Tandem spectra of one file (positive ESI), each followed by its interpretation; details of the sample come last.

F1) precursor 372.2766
309.2053; 999 C18H29O4+
291.1946; 490 C18H27O3+
223.1330; 631
167.1071; 416 C10H15O2+
155.1067; 381 C9H15O2+
149.0961; 405 C10H13O+
149.0599; 486 C9H9O2+
125.0962; 655 C8H13O+
121.1012; 547 C9H13+
119.0858; 434 C9H11+
109.1014; 510 C8H13+
107.0857; 600 C8H11+
99.0441; 940 C5H7O2+
95.0856; 579 C7H11+
93.0701; 527 C7H9+
89.0599; 512
83.0857; 436 C6H11+
81.0701; 739 C6H9+
Result: Likely formula C20H34O5 ([M+NH4]+, ion C20H38NO5+). A better scan would help confirm this. Confidence 0.83. Retention 177 s.

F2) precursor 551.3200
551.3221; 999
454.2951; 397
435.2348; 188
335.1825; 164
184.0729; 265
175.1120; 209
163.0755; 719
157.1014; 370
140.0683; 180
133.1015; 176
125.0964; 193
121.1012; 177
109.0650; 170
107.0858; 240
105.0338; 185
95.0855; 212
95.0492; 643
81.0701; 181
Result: By mass alone: 157.1014 C12H13+, 133.1015 C10H13+, 121.1012 C9H13+, 107.0858 C8H11+, 95.0855 C7H11+, 81.0701 C6H9+. Retention 177 s.

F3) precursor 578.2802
321.1695; 99 C18H25O5+
261.1484; 217 C16H21O3+
202.1308; 160
201.1275; 999 C14H17O+
183.1169; 231 C14H15+
159.1170; 345 C12H15+
157.1014; 113 C12H13+
155.0856; 114 C12H11+
147.0805; 114 C10H11O+
144.0889; 114
143.0856; 940 C11H11+
131.0856; 176 C10H11+
121.0649; 94 C8H9O+
117.0699; 195 C9H9+
95.0492; 721 C6H7O+
91.0543; 95 C7H7+
83.0493; 101 C5H7O+
81.0701; 166 C6H9+
Result: Likely formula C26H40O13 ([M+NH4]+, ion C26H44NO13+). Confidence 0.88. Retention 193 s.

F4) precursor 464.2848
430.2524; 224
429.2490; 863 C22H37O8+
411.2388; 300 C22H35O7+
259.1539; 430 C13H23O5+
249.1100; 173
245.1386; 461 C12H21O5+
242.1472; 167
241.1437; 999 C13H21O4+
227.1281; 818 C12H19O4+
203.1278; 492 C10H19O4+
189.1123; 425 C9H17O4+
139.1119; 517 C9H15O+
133.0649; 213 C9H9O+
125.0963; 577 C8H13O+
121.1013; 378 C9H13+
107.0856; 184 C8H11+
97.1013; 463 C7H13+
81.0702; 229 C6H9+
Result: Best ion formula, uncertain: C22H42NO9+. Retention 194 s.

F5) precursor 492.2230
341.1016; 51
279.1372; 54 C19H19O2+
249.1096; 77
237.0744; 72 C12H13O5+
235.1330; 62 C14H19O3+
223.0749; 69 C15H11O2+
195.0657; 65 C10H11O4+
193.0860; 341 C11H13O3+
175.1120; 126 C12H15O+
151.0392; 112 C8H7O3+
150.0633; 94
150.0266; 50
149.0599; 999 C9H9O2+
149.0236; 572 C8H5O3+
133.1012; 53 C10H13+
125.0962; 42 C8H13O+
105.0336; 103 C7H5O+
89.0599; 221 C4H9O2+
Result: Likely formula C25H30O9 ([M+NH4]+, ion C25H34NO9+). Confidence 0.81. Retention 198 s.

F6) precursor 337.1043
337.1048; 999 C18H18NaO5+ (precursor)
167.1067; 188 C10H15O2+
153.0909; 83 C9H13O2+
149.0966; 108 C10H13O+
149.0599; 115 C9H9O2+
147.1169; 80 C11H15+
121.1014; 133 C9H13+
111.0806; 87 C7H11O+
109.1012; 90 C8H13+
107.0856; 297 C8H11+
105.0700; 80 C8H9+
105.0338; 129 C7H5O+
97.1012; 87 C7H13+
95.0858; 143 C7H11+
93.0699; 128 C7H9+
81.0701; 146 C6H9+
69.0703; 78 C5H9+
67.0547; 92 C5H7+
Result: Best ion formula, uncertain: C18H18NaO5+. Confidence 0.59. Retention 199 s.

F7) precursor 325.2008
325.1991; 186 C18H29O5+ (precursor)
307.1905; 224 C18H27O4+
289.1796; 341 C18H25O3+
205.1226; 341 C13H17O2+
203.1067; 999
185.0964; 154
167.0855; 181 C13H11+
163.0757; 140 C10H11O2+
149.0598; 140 C9H9O2+
137.0961; 292 C9H13O+
125.0963; 135 C8H13O+
123.0804; 157 C8H11O+
107.0858; 132 C8H11+
99.0805; 132 C6H11O+
95.0856; 147 C7H11+
93.0699; 152 C7H9+
85.0651; 131 C5H9O+
81.0702; 177 C6H9+
Result: Best ion formula, uncertain: C18H29O5+. A better scan would help confirm this. Confidence 0.89. Retention 202 s.

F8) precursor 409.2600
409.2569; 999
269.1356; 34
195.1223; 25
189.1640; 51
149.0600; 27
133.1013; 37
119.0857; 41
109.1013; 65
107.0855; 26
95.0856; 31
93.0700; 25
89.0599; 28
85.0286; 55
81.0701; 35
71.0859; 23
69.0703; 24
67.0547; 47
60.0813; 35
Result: By mass alone: 133.1013 C10H13+, 119.0857 C9H11+, 109.1013 C8H13+, 107.0855 C8H11+, 95.0856 C7H11+, 93.0700 C7H9+, 89.0599 C4H9O2+, 85.0286 C4H5O2+, 81.0701 C6H9+, 71.0859 C5H11+, 69.0703 C5H9+, 67.0547 C5H7+, 60.0813 C3H10N+. Retention 206 s.

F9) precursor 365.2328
365.2322; 700 C21H33O5+ (precursor)
291.1948; 460 C18H27O3+
207.1381; 368 C13H19O2+
179.1066; 206 C11H15O2+
165.0910; 228 C10H13O2+
163.1120; 289 C11H15O+
151.0966; 330 C6H15O4+
149.0598; 285 C9H9O2+
137.0961; 455 C9H13O+
109.1012; 263 C8H13+
107.0855; 187 C8H11+
95.0857; 219 C7H11+
93.0699; 197 C7H9+
89.0598; 227
85.0649; 999 C5H9O+
81.0701; 192 C6H9+
69.0703; 216 C5H9+
57.0704; 944 C4H9+
Result: The ion is C21H33O5+. A better scan would help confirm this. Confidence 0.95. Retention 209 s.

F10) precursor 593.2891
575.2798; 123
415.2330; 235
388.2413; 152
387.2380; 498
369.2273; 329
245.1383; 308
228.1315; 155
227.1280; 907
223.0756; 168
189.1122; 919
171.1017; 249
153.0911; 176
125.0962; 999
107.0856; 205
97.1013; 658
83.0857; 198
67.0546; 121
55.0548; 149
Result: Losses from the precursor: H2O to 575.2798. By mass alone: 107.0856 C8H11+, 97.1013 C7H13+, 83.0857 C6H11+, 67.0546 C5H7+, 55.0548 C4H7+. Ranked ion formulas (unconfirmed): C30H45N2O8S+ 0.08. Retention 216 s.

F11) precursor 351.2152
351.2146; 999 C20H31O5+ (precursor)
333.2050; 80 C20H29O4+
259.2057; 90 C18H27O+
185.1174; 65 C10H17O3+
163.0752; 86 C10H11O2+
149.0598; 321 C9H9O2+
147.1168; 67 C11H15+
141.0910; 125 C8H13O2+
133.1012; 62 C10H13+
127.0755; 71 C7H11O2+
121.1011; 71 C9H13+
113.0961; 135 C7H13O+
107.0857; 79 C8H11+
105.0700; 69 C8H9+
95.0856; 108 C7H11+
93.0699; 80 C7H9+
89.0233; 72 C3H5O3+
81.0701; 67 C6H9+
Result: The ion is C20H31O5+. A better scan would help confirm this. Confidence 0.91. Retention 219 s.

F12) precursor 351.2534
351.2541; 434 C21H35O4+ (precursor)
259.2055; 999 C18H27O+
241.1950; 387 C18H25+
163.0753; 508 C10H11O2+
161.1327; 435 C12H17+
149.0598; 578 C9H9O2+
147.1168; 703 C11H15+
141.0911; 446 C8H13O2+
135.1168; 478 C10H15+
133.1012; 633 C10H13+
121.1013; 472 C9H13+
119.0855; 508 C9H11+
113.0961; 542 C7H13O+
107.0856; 456 C8H11+
105.0700; 453 C8H9+
95.0856; 391 C7H11+
93.0700; 630 C7H9+
81.0701; 432 C6H9+
Result: Likely formula C21H34O4 ([M+H]+, ion C21H35O4+). Confidence 0.90. Retention 223 s.

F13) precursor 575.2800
279.1397; 347 C19H19O2+
249.0907; 421 C17H13O2+
245.1381; 407 C12H21O5+
239.0700; 512 C15H11O3+
227.1278; 871 C12H19O4+
223.0756; 690 C15H11O2+
189.1123; 652 C9H17O4+
133.0649; 413 C9H9O+
125.0962; 999 C8H13O+
109.1013; 424 C8H13+
107.0856; 377 C8H11+
107.0491; 466 C7H7O+
97.1013; 614 C7H13+
95.0855; 356 C7H11+
93.0699; 373 C7H9+
83.0857; 358 C6H11+
67.0546; 524 C5H7+
59.0497; 463 C3H7O+
Result: Likely formula C38H38O5 ([M+H]+, ion C38H39O5+). A better scan would help confirm this. Confidence 0.73. Retention 225 s.

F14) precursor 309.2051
291.1954; 999 C18H27O3+
273.1849; 308 C18H25O2+
245.1900; 352 C17H25O+
207.1380; 220 C13H19O2+
193.1223; 575 C12H17O2+
179.1068; 238 C11H15O2+
175.1118; 364 C12H15O+
151.1119; 362 C10H15O+
123.0805; 380 C8H11O+
99.0805; 771 C6H11O+
95.0856; 338 C7H11+
95.0492; 229 C6H7O+
93.0700; 221 C7H9+
85.0650; 360 C5H9O+
81.0701; 329 C6H9+
71.0859; 735 C5H11+
67.0546; 232 C5H7+
57.0704; 367 C4H9+
Result: Tentatively the lipid FA 18:4;O2 (C18H28O4, [M+H]+). Confidence 0.68. Retention 226 s.

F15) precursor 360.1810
151.0655; 12
150.0632; 122
149.0599; 999 C9H9O2+
106.0499; 19
106.0371; 16
105.0336; 161 C7H5O+
60.0449; 11
Result: Best ion formula, uncertain: C20H26NO5+. Confidence 0.53. Retention 231 s.

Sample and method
Source: Homo sapiens
Acquired on: Q Exactive
Time: day 5
Material: feces
Method: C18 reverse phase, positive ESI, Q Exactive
Extract: ethanol-water (9:1)
Keywords: SEED, untargeted metabolomics, fecal
